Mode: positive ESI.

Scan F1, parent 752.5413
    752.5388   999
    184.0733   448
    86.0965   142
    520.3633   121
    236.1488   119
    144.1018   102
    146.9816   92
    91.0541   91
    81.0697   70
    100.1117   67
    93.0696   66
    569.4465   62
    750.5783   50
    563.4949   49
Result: Low-mass fragments fit 144.1018 C7H14NO2+, 100.1117 C6H14N+, 93.0696 C7H9+, 91.0541 C7H7+, 86.0965 C5H12N+, 81.0697 C6H9+. No formula scored well. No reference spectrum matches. Retention time: 8.6 min.

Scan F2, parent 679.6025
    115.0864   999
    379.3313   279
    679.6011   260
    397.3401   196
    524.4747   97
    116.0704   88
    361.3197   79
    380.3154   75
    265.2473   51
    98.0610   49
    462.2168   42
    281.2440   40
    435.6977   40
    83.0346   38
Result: Low-mass fragments fit 116.0704 C5H10NO2+, 115.0864 C5H11N2O+. No formula scored well. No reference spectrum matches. Retention time: 8.8 min.

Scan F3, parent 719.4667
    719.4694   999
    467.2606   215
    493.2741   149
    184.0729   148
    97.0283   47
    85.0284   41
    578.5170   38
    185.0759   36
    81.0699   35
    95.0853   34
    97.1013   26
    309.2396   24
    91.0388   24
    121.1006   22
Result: Low-mass fragments fit 121.1006 C9H13+, 97.1013 C7H13+, 97.0283 C5H5O2+, 95.0853 C7H11+, 91.0388 C3H7O3+, 85.0284 C4H5O2+, 81.0699 C6H9+. No formula scored well. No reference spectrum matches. Retention time: 9.2 min.

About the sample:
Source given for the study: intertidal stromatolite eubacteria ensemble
Instrument: Q Exactive
Preparation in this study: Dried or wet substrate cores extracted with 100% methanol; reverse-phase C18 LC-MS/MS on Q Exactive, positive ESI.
Sample metadata: material: stromatolite substrate core; core depth: bottom; extract: methanol (100%); setting: Inflow of pool; method: C18 reverse phase, positive ESI, Q Exactive; time: day 1
Dataset: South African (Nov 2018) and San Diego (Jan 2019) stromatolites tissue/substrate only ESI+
